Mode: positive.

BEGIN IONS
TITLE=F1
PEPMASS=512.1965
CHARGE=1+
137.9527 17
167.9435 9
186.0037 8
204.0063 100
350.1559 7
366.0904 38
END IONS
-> Composition C20H34NO14+; not identified further. A better scan would help confirm this. Elutes at 47.2 min.

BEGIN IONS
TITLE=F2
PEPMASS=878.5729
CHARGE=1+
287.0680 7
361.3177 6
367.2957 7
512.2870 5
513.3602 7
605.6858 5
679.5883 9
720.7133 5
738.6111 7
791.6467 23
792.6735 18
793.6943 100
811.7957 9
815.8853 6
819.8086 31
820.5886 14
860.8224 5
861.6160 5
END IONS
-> Tentative composition C45H85NO13P+. Another ion of the same compound would help confirm this. Much of the strong signal is not assigned to this ion. Elutes at 47.1 min.

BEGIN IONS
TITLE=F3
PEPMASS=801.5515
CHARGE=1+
203.0682 5
219.0842 100
728.3950 9
742.4998 11 C47H68NO6+ loss of CH5N3
784.4048 36
END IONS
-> Ion C48H73N4O6+, likely [M+NH4]+ of C48H69N3O6; structure open. Likely class: Benzene and substituted derivatives. Another ion of the same compound would help confirm this. Elutes at 47.4 min.

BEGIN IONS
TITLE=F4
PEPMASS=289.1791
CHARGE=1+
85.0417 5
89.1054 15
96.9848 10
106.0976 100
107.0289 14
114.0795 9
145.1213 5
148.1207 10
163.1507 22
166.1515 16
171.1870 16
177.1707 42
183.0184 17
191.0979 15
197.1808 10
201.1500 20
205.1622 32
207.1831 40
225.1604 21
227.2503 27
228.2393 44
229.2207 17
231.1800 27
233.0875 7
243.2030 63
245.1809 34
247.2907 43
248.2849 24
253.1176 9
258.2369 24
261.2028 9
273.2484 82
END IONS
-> Tentative composition C18H25O3+. A better scan would help confirm this. Much of the strong signal is not assigned to this ion. Elutes at 46.2 min.

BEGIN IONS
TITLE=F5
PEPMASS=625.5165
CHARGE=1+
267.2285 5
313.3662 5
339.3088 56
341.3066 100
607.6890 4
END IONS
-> Composition C41H69O4+; not identified further. A better scan would help confirm this. Elutes at 46.4 min.

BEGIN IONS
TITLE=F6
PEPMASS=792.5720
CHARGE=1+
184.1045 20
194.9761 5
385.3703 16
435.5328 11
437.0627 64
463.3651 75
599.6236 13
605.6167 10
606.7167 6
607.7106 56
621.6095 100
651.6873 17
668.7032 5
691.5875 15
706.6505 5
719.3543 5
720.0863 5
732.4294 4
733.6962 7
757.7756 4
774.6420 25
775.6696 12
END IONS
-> Tentative composition C42H83NO10P+. Elutes at 46.4 min.

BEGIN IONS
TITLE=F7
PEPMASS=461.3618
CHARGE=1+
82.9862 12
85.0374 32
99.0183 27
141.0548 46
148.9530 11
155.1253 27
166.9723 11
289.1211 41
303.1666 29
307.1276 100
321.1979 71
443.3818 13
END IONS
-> Tentative composition C29H49O4+. A better scan would help confirm this. Much of the strong signal is not assigned to this ion. Elutes at 47.2 min.

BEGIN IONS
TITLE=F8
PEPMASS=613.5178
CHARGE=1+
91.0537 28 C7H7+
93.0693 8 C7H9+
95.0852 41 C7H11+
97.1004 10 C7H13+
105.0696 26 C8H9+
107.0849 9 C8H11+
109.1010 23 C8H13+
111.1159 5 C8H15+
117.0695 8 C9H9+
119.0854 30 C9H11+
121.1010 10 C9H13+
123.1165 14 C9H15+
131.0852 9 C10H11+
133.1011 23 C10H13+
135.1167 7 C10H15+
145.1012 5 C11H13+
147.1043 4
147.1165 11 C11H15+
151.1469 6
157.1010 4 C12H13+
159.1179 8
161.1333 5
171.1156 8
185.1318 6 C14H17+
203.1800 20 C15H23+
319.0159 4
327.2890 100 C20H39O3+
358.0663 4
381.2982 7 C23H41O4+
575.7790 4
613.5147 26 precursor
END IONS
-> Tentative composition C40H69O4+. Elutes at 46.7 min.

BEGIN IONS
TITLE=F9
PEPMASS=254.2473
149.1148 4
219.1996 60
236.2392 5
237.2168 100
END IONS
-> Composition C16H32NO+; not identified further. A better scan would help confirm this. Elutes at 46.8 min.

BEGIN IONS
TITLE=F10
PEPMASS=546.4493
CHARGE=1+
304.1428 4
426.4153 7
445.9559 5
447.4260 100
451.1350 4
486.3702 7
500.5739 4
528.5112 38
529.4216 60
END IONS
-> Tentative composition C34H60NO4+. A better scan would help confirm this. Elutes at 46.5 min.

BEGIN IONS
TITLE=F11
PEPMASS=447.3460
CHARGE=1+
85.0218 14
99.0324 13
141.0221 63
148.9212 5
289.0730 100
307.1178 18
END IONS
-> Tentative composition C28H47O4+. A better scan would help confirm this. Much of the strong signal is not assigned to this ion. Elutes at 47.4 min.

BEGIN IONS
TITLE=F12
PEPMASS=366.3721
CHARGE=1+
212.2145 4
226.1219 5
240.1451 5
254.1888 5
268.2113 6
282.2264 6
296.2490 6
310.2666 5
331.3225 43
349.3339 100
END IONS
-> Tentative composition C24H48NO+. Elutes at 46.8 min.

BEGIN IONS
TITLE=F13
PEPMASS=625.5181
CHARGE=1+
91.0538 29 C7H7+
93.0694 19 C7H9+
95.0852 41 C7H11+
97.0645 4 C6H9O+
97.1009 13 C7H13+
105.0696 24 C8H9+
107.0852 13 C8H11+
109.1009 25 C8H13+
111.1165 5 C8H15+
117.0697 18 C9H9+
119.0854 29 C9H11+
121.1011 17 C9H13+
123.1166 14 C9H15+
129.0701 7 C10H9+
131.0853 28 C10H11+
133.1010 16 C10H13+
135.1168 10 C10H15+
137.1324 5 C10H17+
143.0852 7 C11H11+
145.1011 17 C11H13+
147.1166 10 C11H15+
157.1012 8 C12H13+
159.1166 16 C12H15+
171.1167 7 C13H15+
173.1320 7 C13H17+
185.1326 6 C14H17+
201.1635 14 C15H21+
203.1788 5 C15H23+
267.2098 5 C20H27+
267.2682 6 C18H35O+
339.2885 11 C21H39O3+
341.3044 100 C21H41O3+
395.3154 11 C24H43O4+
625.5182 60 precursor
END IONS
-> Tentative composition C41H69O4+. Elutes at 47.4 min.

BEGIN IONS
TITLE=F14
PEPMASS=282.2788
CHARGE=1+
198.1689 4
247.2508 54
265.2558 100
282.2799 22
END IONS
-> Composition C18H36NO+; not identified further. A better scan would help confirm this. Elutes at 47.1 min.

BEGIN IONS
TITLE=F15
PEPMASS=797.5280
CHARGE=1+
120.9659 25
184.0732 5
195.0026 6 C3H9NaO6P+
339.2888 100 C21H39O3+
361.2708 12 C21H38NaO3+
459.2475 71 C21H41NaO7P+
END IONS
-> Tentative composition C42H79NaO10P+. Elutes at 46.5 min.

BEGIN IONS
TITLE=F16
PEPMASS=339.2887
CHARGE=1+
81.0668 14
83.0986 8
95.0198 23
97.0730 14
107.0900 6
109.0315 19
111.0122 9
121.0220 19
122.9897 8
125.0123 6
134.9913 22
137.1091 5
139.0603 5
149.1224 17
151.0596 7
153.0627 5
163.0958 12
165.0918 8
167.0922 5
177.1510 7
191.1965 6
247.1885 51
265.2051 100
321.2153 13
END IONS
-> Composition C21H39O3+; not identified further. A better scan would help confirm this. Elutes at 47.1 min.

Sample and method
Species: Homo sapiens
MS platform: LTQ Orbitrap Velos
Study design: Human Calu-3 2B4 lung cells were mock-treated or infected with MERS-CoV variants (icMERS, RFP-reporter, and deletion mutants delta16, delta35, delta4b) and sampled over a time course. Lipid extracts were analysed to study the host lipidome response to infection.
Sample metadata: material: Calu-3 2B4 cells; time: 3 hours; method: lipidomics, positive mode; treatment: MERS-CoV delta4b mutant infection
Data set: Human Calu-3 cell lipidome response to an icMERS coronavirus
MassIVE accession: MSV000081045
